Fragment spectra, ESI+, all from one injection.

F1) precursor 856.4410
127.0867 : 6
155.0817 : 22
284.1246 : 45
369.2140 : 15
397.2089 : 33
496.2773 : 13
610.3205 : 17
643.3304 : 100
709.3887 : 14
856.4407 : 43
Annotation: C37H62N9O14+; most likely C37H61N9O14 as [M+H]+. No structure assigned. Class: Carboxylic acids and derivatives. RT 4.2 min.
Annotated peaks: m/z 856.4407 C37H62N9O14+ precursor; m/z 155.0817 C7H11N2O2+; m/z 127.0867 C6H11N2O+
Possible structures for C37H61N9O14 [M+H]+ (probability): CCC(C)C(NC(=O)C(CCC(=O)O)NC(=O)CNC(=O)C1CCCN1C(=O)C(NC(=O)C(N)CC(N)=O)C(C)C)C(=O)NC(C(=O)NC(CCC(=O)O)C(=O)O)C(C)C (in silico): 0.07; CC(C)CC(NC(=O)C(CCC(=O)O)NC(=O)CNC(=O)C1CCCN1C(=O)C(NC(=O)C(N)CC(N)=O)C(C)C)C(=O)NC(C(=O)NC(CCC(=O)O)C(=O)O)C(C)C (in silico): 0.04; not listed: 0.89

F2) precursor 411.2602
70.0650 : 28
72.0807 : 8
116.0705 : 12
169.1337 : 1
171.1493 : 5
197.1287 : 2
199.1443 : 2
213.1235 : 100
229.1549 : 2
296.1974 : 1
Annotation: Likely CC(C)C(N)C(=O)NC(C(=O)N1CCCC1C(=O)N1CCCC1C(=O)O)C(C)C or a close isomer (C20H34N4O5, [M+H]+). Class: Polypeptides. RT 4.3 min.
Annotated peaks: m/z 213.1235 C10H17N2O3+; m/z 171.1493 C9H19N2O+; m/z 116.0705 C5H10NO2+; m/z 72.0807 C4H10N+; m/z 70.0650 C4H8N+
Possible structures for C20H34N4O5 [M+H]+ (probability): CC(C)C(N)C(=O)NC(C(=O)N1CCCC1C(=O)N1CCCC1C(=O)O)C(C)C: 0.76; not listed: 0.24

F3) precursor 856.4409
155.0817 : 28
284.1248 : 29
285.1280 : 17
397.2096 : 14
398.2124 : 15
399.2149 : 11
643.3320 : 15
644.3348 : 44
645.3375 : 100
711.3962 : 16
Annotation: C37H62N9O14+; most likely C37H61N9O14 as [M+H]+. No structure assigned. Class: Carboxylic acids and derivatives. This scan alone may not settle the call. RT 4.1 min.
Annotated peaks: m/z 711.3962 C36H53N7O8+•; m/z 399.2149 C22H29N3O4+•; m/z 397.2096 C19H25N8O2+; m/z 155.0817 C7H11N2O2+

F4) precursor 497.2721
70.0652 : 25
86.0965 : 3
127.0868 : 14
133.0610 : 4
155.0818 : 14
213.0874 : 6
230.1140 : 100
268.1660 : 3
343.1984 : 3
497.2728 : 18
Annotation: [M+H]+ of C22H36N6O7; a weak lead is CCC(C)C(NC(=O)C1CCCN1C(=O)CN)C(=O)N1CCCC1C(=O)NC(CC(N)=O)C(=O)O or something close to it. Class: Polypeptides. RT 4.3 min.
Annotated peaks: m/z 497.2728 C22H37N6O7+ precursor; m/z 230.1140 C9H16N3O4+; m/z 155.0818 C7H11N2O2+; m/z 127.0868 C6H11N2O+; m/z 70.0652 C4H8N+
Possible structures for C22H36N6O7 [M+H]+ (probability): CCC(C)C(NC(=O)C1CCCN1C(=O)CN)C(=O)N1CCCC1C(=O)NC(CC(N)=O)C(=O)O: 0.20; CC(C)CC(NC(=O)C1CCCN1C(=O)CN)C(=O)N1CCCC1C(=O)NC(CC(N)=O)C(=O)O (in silico): 0.06; not listed: 0.74

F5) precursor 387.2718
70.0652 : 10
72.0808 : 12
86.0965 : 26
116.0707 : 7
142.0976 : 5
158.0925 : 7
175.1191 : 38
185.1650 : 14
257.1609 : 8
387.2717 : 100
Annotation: [M+H]+ of C17H34N6O4; a weak lead is VIR, CCC(C)C(NC(=O)C(N)C(C)C)C(=O)NC(CCCN=C(N)N)C(=O)O or something close to it. Class: Polypeptides. RT 4.0 min.
Annotated peaks: m/z 387.2717 C17H35N6O4+ precursor; m/z 257.1609 C11H21N4O3+; m/z 185.1650 C10H21N2O+; m/z 175.1191 C6H15N4O2+; m/z 158.0925 C6H12N3O2+; m/z 142.0976 C6H12N3O+; m/z 116.0707 C5H10NO2+; m/z 86.0965 C5H12N+; m/z 72.0808 C4H10N+; m/z 70.0652 C4H8N+
Possible structures for C17H34N6O4 [M+H]+ (probability): VIR, CCC(C)C(NC(=O)C(N)C(C)C)C(=O)NC(CCCN=C(N)N)C(=O)O: 0.18; valylleucylarginine, CC(C)CC(NC(=O)C(N)C(C)C)C(=O)NC(CCCN=C(N)N)C(=O)O: 0.10; not listed: 0.72

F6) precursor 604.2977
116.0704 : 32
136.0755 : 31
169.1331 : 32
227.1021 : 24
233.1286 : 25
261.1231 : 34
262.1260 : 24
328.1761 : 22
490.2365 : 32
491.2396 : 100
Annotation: Likely beta-casochemotide-1, CC(C)C(NC(=O)C1CCCN1C(=O)C(N)Cc1ccc(O)cc1)C(=O)NC(CCC(=O)O)C(=O)N1CCCC1C(=O)O or a close isomer (C29H41N5O9, [M+H]+). Class: Polypeptides. RT 4.3 min.
Annotated peaks: m/z 491.2396 C25H35N2O8+; m/z 261.1231 C14H17N2O3+; m/z 233.1286 C13H17N2O2+; m/z 227.1021 C10H15N2O4+; m/z 169.1331 C9H17N2O+; m/z 136.0755 C8H10NO+; m/z 116.0704 C5H10NO2+
Possible structures for C29H41N5O9 [M+H]+ (probability): beta-casochemotide-1, CC(C)C(NC(=O)C1CCCN1C(=O)C(N)Cc1ccc(O)cc1)C(=O)NC(CCC(=O)O)C(=O)N1CCCC1C(=O)O: 0.71; not listed: 0.29

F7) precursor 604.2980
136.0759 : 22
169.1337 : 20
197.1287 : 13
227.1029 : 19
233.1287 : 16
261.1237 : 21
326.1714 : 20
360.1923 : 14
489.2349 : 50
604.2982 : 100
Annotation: Likely beta-casochemotide-1, CC(C)C(NC(=O)C1CCCN1C(=O)C(N)Cc1ccc(O)cc1)C(=O)NC(CCC(=O)O)C(=O)N1CCCC1C(=O)O or a close isomer (C29H41N5O9, [M+H]+). Class: Polypeptides. RT 4.2 min.
Annotated peaks: m/z 604.2982 C29H42N5O9+ precursor; m/z 489.2349 C24H33N4O7+; m/z 360.1923 C19H26N3O4+; m/z 326.1714 C15H24N3O5+; m/z 261.1237 C14H17N2O3+; m/z 233.1287 C13H17N2O2+; m/z 227.1029 C10H15N2O4+; m/z 197.1287 C10H17N2O2+; m/z 169.1337 C9H17N2O+; m/z 136.0759 C8H10NO+
Possible structures for C29H41N5O9 [M+H]+ (probability): beta-casochemotide-1, CC(C)C(NC(=O)C1CCCN1C(=O)C(N)Cc1ccc(O)cc1)C(=O)NC(CCC(=O)O)C(=O)N1CCCC1C(=O)O: 0.79; not listed: 0.21

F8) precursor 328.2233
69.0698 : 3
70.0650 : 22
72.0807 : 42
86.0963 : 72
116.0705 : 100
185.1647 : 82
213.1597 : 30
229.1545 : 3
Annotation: [M+H]+ of C16H29N3O4; a weak lead is Leu-Val-Pro, CC(C)CC(N)C(=O)NC(C(=O)N1CCCC1C(=O)O)C(C)C or something close to it. Class: Carboxylic acids and derivatives. RT 4.3 min.
Annotated peaks: m/z 213.1597 C11H21N2O2+; m/z 185.1647 C10H21N2O+; m/z 116.0705 C5H10NO2+; m/z 86.0963 C5H12N+; m/z 72.0807 C4H10N+; m/z 70.0650 C4H8N+
Possible structures for C16H29N3O4 [M+H]+ (probability): Ile-Val-Pro, CCC(C)C(N)C(=O)NC(C(=O)N1CCCC1C(=O)O)C(C)C: 0.10; Val-Ile-Pro, CCC(C)C(NC(=O)C(N)C(C)C)C(=O)N1CCCC1C(=O)O: 0.08; Leu-Val-Pro, CC(C)CC(N)C(=O)NC(C(=O)N1CCCC1C(=O)O)C(C)C: 0.06; Val-Leu-Pro, CC(C)CC(NC(=O)C(N)C(C)C)C(=O)N1CCCC1C(=O)O: 0.04; not listed: 0.72

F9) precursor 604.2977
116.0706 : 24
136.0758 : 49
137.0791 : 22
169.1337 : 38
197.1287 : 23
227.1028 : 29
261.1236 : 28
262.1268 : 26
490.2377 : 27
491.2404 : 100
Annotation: Likely beta-casochemotide-1, CC(C)C(NC(=O)C1CCCN1C(=O)C(N)Cc1ccc(O)cc1)C(=O)NC(CCC(=O)O)C(=O)N1CCCC1C(=O)O or a close isomer (C29H41N5O9, [M+H]+). Class: Polypeptides. RT 4.3 min.
Annotated peaks: m/z 491.2404 C28H33N3O5+•; m/z 261.1236 C14H17N2O3+; m/z 227.1028 C10H15N2O4+; m/z 197.1287 C10H17N2O2+; m/z 169.1337 C9H17N2O+; m/z 136.0758 C8H10NO+; m/z 116.0706 C5H10NO2+
Possible structures for C29H41N5O9 [M+H]+ (probability): beta-casochemotide-1, CC(C)C(NC(=O)C1CCCN1C(=O)C(N)Cc1ccc(O)cc1)C(=O)NC(CCC(=O)O)C(=O)N1CCCC1C(=O)O: 0.72; not listed: 0.28

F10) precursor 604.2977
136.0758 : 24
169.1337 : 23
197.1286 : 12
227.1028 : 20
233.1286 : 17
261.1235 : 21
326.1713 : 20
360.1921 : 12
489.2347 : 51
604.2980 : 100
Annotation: Likely beta-casochemotide-1, CC(C)C(NC(=O)C1CCCN1C(=O)C(N)Cc1ccc(O)cc1)C(=O)NC(CCC(=O)O)C(=O)N1CCCC1C(=O)O or a close isomer (C29H41N5O9, [M+H]+). Class: Polypeptides. RT 4.3 min.
Annotated peaks: m/z 604.2980 C29H42N5O9+ precursor; m/z 489.2347 C24H33N4O7+; m/z 360.1921 C19H26N3O4+; m/z 326.1713 C15H24N3O5+; m/z 261.1235 C14H17N2O3+; m/z 233.1286 C13H17N2O2+; m/z 227.1028 C10H15N2O4+; m/z 197.1286 C10H17N2O2+; m/z 169.1337 C9H17N2O+; m/z 136.0758 C8H10NO+
Possible structures for C29H41N5O9 [M+H]+ (probability): beta-casochemotide-1, CC(C)C(NC(=O)C1CCCN1C(=O)C(N)Cc1ccc(O)cc1)C(=O)NC(CCC(=O)O)C(=O)N1CCCC1C(=O)O: 0.79; not listed: 0.21

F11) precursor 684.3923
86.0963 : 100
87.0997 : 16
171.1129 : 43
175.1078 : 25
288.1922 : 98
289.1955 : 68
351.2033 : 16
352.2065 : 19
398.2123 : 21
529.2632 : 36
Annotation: Low-mass fragments fit 171.1129 C8H15N2O2+, 86.0963 C5H12N+. Possible markers: 86.0963 (leucine or isoleucine immonium). RT 4.1 min.

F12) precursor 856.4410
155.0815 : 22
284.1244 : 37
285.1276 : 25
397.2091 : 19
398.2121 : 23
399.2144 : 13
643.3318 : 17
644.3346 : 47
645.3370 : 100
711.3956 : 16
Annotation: C37H62N9O14+; most likely C37H61N9O14 as [M+H]+. No structure assigned. Class: Carboxylic acids and derivatives. This scan alone may not settle the call. RT 4.2 min.
Annotated peaks: m/z 711.3956 C36H53N7O8+•; m/z 399.2144 C20H27N6O3+; m/z 285.1276 C21H17O+; m/z 155.0815 C7H11N2O2+

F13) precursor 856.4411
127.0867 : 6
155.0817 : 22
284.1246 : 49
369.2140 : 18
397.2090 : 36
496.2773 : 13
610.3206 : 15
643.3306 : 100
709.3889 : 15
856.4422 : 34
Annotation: C37H62N9O14+; most likely C37H61N9O14 as [M+H]+. No structure assigned. Class: Carboxylic acids and derivatives. RT 4.1 min.
Annotated peaks: m/z 856.4422 C37H62N9O14+ precursor; m/z 155.0817 C7H11N2O2+; m/z 127.0867 C6H11N2O+
Possible structures for C37H61N9O14 [M+H]+ (probability): CCC(C)C(NC(=O)C(CCC(=O)O)NC(=O)CNC(=O)C1CCCN1C(=O)C(NC(=O)C(N)CC(N)=O)C(C)C)C(=O)NC(C(=O)NC(CCC(=O)O)C(=O)O)C(C)C (in silico): 0.07; CC(C)CC(NC(=O)C(CCC(=O)O)NC(=O)CNC(=O)C1CCCN1C(=O)C(NC(=O)C(N)CC(N)=O)C(C)C)C(=O)NC(C(=O)NC(CCC(=O)O)C(=O)O)C(C)C (in silico): 0.04; not listed: 0.89

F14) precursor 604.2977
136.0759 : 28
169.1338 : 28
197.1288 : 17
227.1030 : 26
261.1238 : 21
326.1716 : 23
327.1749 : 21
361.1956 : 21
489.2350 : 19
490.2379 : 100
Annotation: Composition C29H42N5O9+; not identified further. Class: Polypeptides. RT 4.3 min.
Annotated peaks: m/z 489.2350 C24H33N4O7+; m/z 326.1716 C15H24N3O5+; m/z 261.1238 C14H17N2O3+; m/z 227.1030 C10H15N2O4+; m/z 197.1288 C10H17N2O2+; m/z 169.1338 C9H17N2O+; m/z 136.0759 C8H10NO+

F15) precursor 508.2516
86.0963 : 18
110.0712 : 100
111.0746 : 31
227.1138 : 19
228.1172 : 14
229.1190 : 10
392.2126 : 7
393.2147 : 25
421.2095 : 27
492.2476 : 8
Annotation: C22H34N7O7+; most likely C22H33N7O7 as [M+H]+. No structure assigned. RT 4.0 min.
Annotated peaks: m/z 227.1138 C9H15N4O3+; m/z 110.0712 C5H8N3+; m/z 86.0963 C5H12N+

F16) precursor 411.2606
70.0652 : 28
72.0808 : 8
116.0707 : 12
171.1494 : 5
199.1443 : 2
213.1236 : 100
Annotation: Likely CC(C)C(N)C(=O)NC(C(=O)N1CCCC1C(=O)N1CCCC1C(=O)O)C(C)C or a close isomer (C20H34N4O5, [M+H]+). Class: Polypeptides. RT 4.0 min.
Annotated peaks: m/z 213.1236 C10H17N2O3+; m/z 171.1494 C9H19N2O+; m/z 116.0707 C5H10NO2+; m/z 72.0808 C4H10N+; m/z 70.0652 C4H8N+
Possible structures for C20H34N4O5 [M+H]+ (probability): CC(C)C(N)C(=O)NC(C(=O)N1CCCC1C(=O)N1CCCC1C(=O)O)C(C)C: 0.76; not listed: 0.24

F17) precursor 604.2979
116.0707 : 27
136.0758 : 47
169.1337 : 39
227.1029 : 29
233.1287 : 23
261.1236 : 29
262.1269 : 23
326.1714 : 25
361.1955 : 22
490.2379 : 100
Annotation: Composition C29H42N5O9+; not identified further. Class: Polypeptides. RT 4.1 min.
Annotated peaks: m/z 326.1714 C15H24N3O5+; m/z 261.1236 C14H17N2O3+; m/z 233.1287 C13H17N2O2+; m/z 227.1029 C10H15N2O4+; m/z 169.1337 C9H17N2O+; m/z 136.0758 C8H10NO+; m/z 116.0707 C5H10NO2+

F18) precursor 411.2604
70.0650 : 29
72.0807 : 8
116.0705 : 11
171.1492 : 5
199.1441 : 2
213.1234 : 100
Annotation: Likely CC(C)C(N)C(=O)NC(C(=O)N1CCCC1C(=O)N1CCCC1C(=O)O)C(C)C or a close isomer (C20H34N4O5, [M+H]+). Class: Polypeptides. RT 4.2 min.
Annotated peaks: m/z 213.1234 C10H17N2O3+; m/z 171.1492 C9H19N2O+; m/z 116.0705 C5H10NO2+; m/z 72.0807 C4H10N+; m/z 70.0650 C4H8N+
Possible structures for C20H34N4O5 [M+H]+ (probability): CC(C)C(N)C(=O)NC(C(=O)N1CCCC1C(=O)N1CCCC1C(=O)O)C(C)C: 0.76; not listed: 0.24

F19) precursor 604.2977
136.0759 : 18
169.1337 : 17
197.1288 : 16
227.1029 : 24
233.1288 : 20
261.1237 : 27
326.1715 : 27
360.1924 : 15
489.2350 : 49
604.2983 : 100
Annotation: Likely beta-casochemotide-1, CC(C)C(NC(=O)C1CCCN1C(=O)C(N)Cc1ccc(O)cc1)C(=O)NC(CCC(=O)O)C(=O)N1CCCC1C(=O)O or a close isomer (C29H41N5O9, [M+H]+). Class: Polypeptides. RT 4.3 min.
Annotated peaks: m/z 604.2983 C29H42N5O9+ precursor; m/z 489.2350 C24H33N4O7+; m/z 360.1924 C19H26N3O4+; m/z 326.1715 C15H24N3O5+; m/z 261.1237 C14H17N2O3+; m/z 233.1288 C13H17N2O2+; m/z 227.1029 C10H15N2O4+; m/z 197.1288 C10H17N2O2+; m/z 169.1337 C9H17N2O+; m/z 136.0759 C8H10NO+
Possible structures for C29H41N5O9 [M+H]+ (probability): beta-casochemotide-1, CC(C)C(NC(=O)C1CCCN1C(=O)C(N)Cc1ccc(O)cc1)C(=O)NC(CCC(=O)O)C(=O)N1CCCC1C(=O)O: 0.79; not listed: 0.21

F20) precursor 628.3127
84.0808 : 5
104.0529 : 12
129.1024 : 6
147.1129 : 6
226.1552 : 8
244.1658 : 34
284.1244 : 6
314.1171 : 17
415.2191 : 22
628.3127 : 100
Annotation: C27H46N7O8S+; most likely C27H45N7O8S as [M+H]+. No structure assigned. RT 4.0 min.
Annotated peaks: m/z 628.3127 C27H46N7O8S+ precursor; m/z 415.2191 C18H31N4O7+; m/z 244.1658 C11H22N3O3+; m/z 226.1552 C11H20N3O2+; m/z 147.1129 C6H15N2O2+; m/z 129.1024 C6H13N2O+; m/z 104.0529 C4H10NS+; m/z 84.0808 C5H10N+

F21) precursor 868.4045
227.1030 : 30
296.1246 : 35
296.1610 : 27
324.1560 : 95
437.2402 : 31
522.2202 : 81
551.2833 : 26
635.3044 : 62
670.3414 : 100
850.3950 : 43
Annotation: Ion formula probably C37H58N9O15+. RT 4.3 min.
Annotated peaks: m/z 850.3950 C37H56N9O14+

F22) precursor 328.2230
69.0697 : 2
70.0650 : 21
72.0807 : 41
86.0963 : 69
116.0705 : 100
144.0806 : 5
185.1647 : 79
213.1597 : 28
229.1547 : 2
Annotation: [M+H]+ of C16H29N3O4; a weak lead is Leu-Val-Pro, CC(C)CC(N)C(=O)NC(C(=O)N1CCCC1C(=O)O)C(C)C or something close to it. Class: Carboxylic acids and derivatives. RT 4.3 min.
Annotated peaks: m/z 213.1597 C11H21N2O2+; m/z 185.1647 C10H21N2O+; m/z 144.0806 C10H10N+; m/z 116.0705 C5H10NO2+; m/z 86.0963 C5H12N+; m/z 72.0807 C4H10N+; m/z 70.0650 C4H8N+
Possible structures for C16H29N3O4 [M+H]+ (probability): Ile-Val-Pro, CCC(C)C(N)C(=O)NC(C(=O)N1CCCC1C(=O)O)C(C)C: 0.10; Val-Ile-Pro, CCC(C)C(NC(=O)C(N)C(C)C)C(=O)N1CCCC1C(=O)O: 0.08; Leu-Val-Pro, CC(C)CC(N)C(=O)NC(C(=O)N1CCCC1C(=O)O)C(C)C: 0.06; Val-Leu-Pro, CC(C)CC(NC(=O)C(N)C(C)C)C(=O)N1CCCC1C(=O)O: 0.04; not listed: 0.72

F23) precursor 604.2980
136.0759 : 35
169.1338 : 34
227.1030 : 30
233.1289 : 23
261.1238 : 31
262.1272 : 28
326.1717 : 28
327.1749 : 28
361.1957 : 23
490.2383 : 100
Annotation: Composition C29H42N5O9+; not identified further. Class: Polypeptides. RT 4.2 min.
Annotated peaks: m/z 326.1717 C15H24N3O5+; m/z 261.1238 C14H17N2O3+; m/z 233.1289 C13H17N2O2+; m/z 227.1030 C10H15N2O4+; m/z 169.1338 C9H17N2O+; m/z 136.0759 C8H10NO+

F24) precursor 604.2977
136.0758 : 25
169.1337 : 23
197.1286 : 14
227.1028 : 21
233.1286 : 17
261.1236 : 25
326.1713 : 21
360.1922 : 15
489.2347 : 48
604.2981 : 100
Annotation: Likely beta-casochemotide-1, CC(C)C(NC(=O)C1CCCN1C(=O)C(N)Cc1ccc(O)cc1)C(=O)NC(CCC(=O)O)C(=O)N1CCCC1C(=O)O or a close isomer (C29H41N5O9, [M+H]+). Class: Polypeptides. RT 4.1 min.
Annotated peaks: m/z 604.2981 C29H42N5O9+ precursor; m/z 489.2347 C24H33N4O7+; m/z 360.1922 C19H26N3O4+; m/z 326.1713 C15H24N3O5+; m/z 261.1236 C14H17N2O3+; m/z 233.1286 C13H17N2O2+; m/z 227.1028 C10H15N2O4+; m/z 197.1286 C10H17N2O2+; m/z 169.1337 C9H17N2O+; m/z 136.0758 C8H10NO+
Possible structures for C29H41N5O9 [M+H]+ (probability): beta-casochemotide-1, CC(C)C(NC(=O)C1CCCN1C(=O)C(N)Cc1ccc(O)cc1)C(=O)NC(CCC(=O)O)C(=O)N1CCCC1C(=O)O: 0.79; not listed: 0.21

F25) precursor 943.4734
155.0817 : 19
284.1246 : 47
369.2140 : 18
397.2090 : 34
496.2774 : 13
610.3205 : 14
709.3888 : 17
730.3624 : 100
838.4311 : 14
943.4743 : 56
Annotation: Ion formula probably C40H67N10O16+. RT 4.3 min.
Annotated peaks: m/z 943.4743 C40H67N10O16+ precursor; m/z 838.4311 C37H60N9O13+; m/z 155.0817 C7H11N2O2+

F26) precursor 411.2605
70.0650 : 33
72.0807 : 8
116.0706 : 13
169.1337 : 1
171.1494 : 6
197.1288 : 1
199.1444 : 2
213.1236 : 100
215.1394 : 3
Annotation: Likely CC(C)C(N)C(=O)NC(C(=O)N1CCCC1C(=O)N1CCCC1C(=O)O)C(C)C or a close isomer (C20H34N4O5, [M+H]+). Class: Polypeptides. RT 4.3 min.
Annotated peaks: m/z 213.1236 C10H17N2O3+; m/z 171.1494 C9H19N2O+; m/z 116.0706 C5H10NO2+; m/z 72.0807 C4H10N+; m/z 70.0650 C4H8N+
Possible structures for C20H34N4O5 [M+H]+ (probability): CC(C)C(N)C(=O)NC(C(=O)N1CCCC1C(=O)N1CCCC1C(=O)O)C(C)C: 0.76; not listed: 0.24

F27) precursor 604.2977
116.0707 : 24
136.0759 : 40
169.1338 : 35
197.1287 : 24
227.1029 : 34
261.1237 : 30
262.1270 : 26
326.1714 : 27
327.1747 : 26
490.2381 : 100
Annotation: Composition C29H42N5O9+; not identified further. Class: Polypeptides. RT 4.3 min.
Annotated peaks: m/z 326.1714 C15H24N3O5+; m/z 261.1237 C14H17N2O3+; m/z 227.1029 C10H15N2O4+; m/z 197.1287 C10H17N2O2+; m/z 169.1338 C9H17N2O+; m/z 136.0759 C8H10NO+; m/z 116.0707 C5H10NO2+

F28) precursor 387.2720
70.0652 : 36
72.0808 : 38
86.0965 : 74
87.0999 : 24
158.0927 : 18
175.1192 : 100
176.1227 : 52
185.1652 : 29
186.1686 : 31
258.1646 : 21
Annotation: [M+H]+ of C17H34N6O4; a weak lead is valylleucylarginine, CC(C)CC(NC(=O)C(N)C(C)C)C(=O)NC(CCCN=C(N)N)C(=O)O or something close to it. Class: Polypeptides. RT 4.0 min.
Annotated peaks: m/z 185.1652 C10H21N2O+; m/z 175.1192 C6H15N4O2+; m/z 158.0927 C6H12N3O2+; m/z 86.0965 C5H12N+; m/z 72.0808 C4H10N+; m/z 70.0652 C4H8N+
Possible structures for C17H34N6O4 [M+H]+ (probability): VIR, CCC(C)C(NC(=O)C(N)C(C)C)C(=O)NC(CCCN=C(N)N)C(=O)O: 0.16; valylleucylarginine, CC(C)CC(NC(=O)C(N)C(C)C)C(=O)NC(CCCN=C(N)N)C(=O)O: 0.06; not listed: 0.78

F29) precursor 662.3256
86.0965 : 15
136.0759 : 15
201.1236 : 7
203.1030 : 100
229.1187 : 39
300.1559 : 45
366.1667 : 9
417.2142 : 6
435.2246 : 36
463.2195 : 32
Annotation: C29H44N9O9+; most likely C29H43N9O9 as [M+H]+. No structure assigned. Class: Polypeptides. This scan alone may not settle the call. RT 4.2 min.
Annotated peaks: m/z 201.1236 C9H17N2O3+; m/z 136.0759 C8H10NO+; m/z 86.0965 C5H12N+
Possible structures for C29H43N9O9 [M+H]+ (probability): CC(C)CC(NC(=O)CNC(=O)C(Cc1cnc[nH]1)NC(=O)C1CCC(=O)N1)C(=O)N1CCCC1C(=O)NC(CCC(N)=O)C(=O)O (in silico): 0.11; CCC(C)C(NC(=O)CNC(=O)C(Cc1cnc[nH]1)NC(=O)C1CCC(=O)N1)C(=O)N1CCCC1C(=O)NC(CCC(N)=O)C(=O)O (in silico): 0.08; not listed: 0.81

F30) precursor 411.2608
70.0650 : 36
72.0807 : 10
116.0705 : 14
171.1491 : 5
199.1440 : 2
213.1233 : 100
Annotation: Likely CC(C)C(N)C(=O)NC(C(=O)N1CCCC1C(=O)N1CCCC1C(=O)O)C(C)C or a close isomer (C20H34N4O5, [M+H]+). Class: Polypeptides. RT 4.0 min.
Annotated peaks: m/z 213.1233 C10H17N2O3+; m/z 171.1491 C9H19N2O+; m/z 116.0705 C5H10NO2+; m/z 72.0807 C4H10N+; m/z 70.0650 C4H8N+
Possible structures for C20H34N4O5 [M+H]+ (probability): CC(C)C(N)C(=O)NC(C(=O)N1CCCC1C(=O)N1CCCC1C(=O)O)C(C)C: 0.76; not listed: 0.24

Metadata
Sample origin: Bifidobacterium longum
Instrument: Orbitrap Fusion Lumos
Preparation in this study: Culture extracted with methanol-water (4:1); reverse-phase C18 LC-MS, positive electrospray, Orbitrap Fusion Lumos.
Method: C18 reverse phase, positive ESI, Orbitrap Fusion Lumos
Time: 8 hours
Treatment: GR-7 (bile salt hydrolase inhibitor) with cholic acid and deoxycholic acid
Material: culture
Extract: methanol-water (4:1)
Project: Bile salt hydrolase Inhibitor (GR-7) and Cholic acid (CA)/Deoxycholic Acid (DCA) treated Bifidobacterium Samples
Tags: Bifidobacterium, Bile Acids, GR-7
Repository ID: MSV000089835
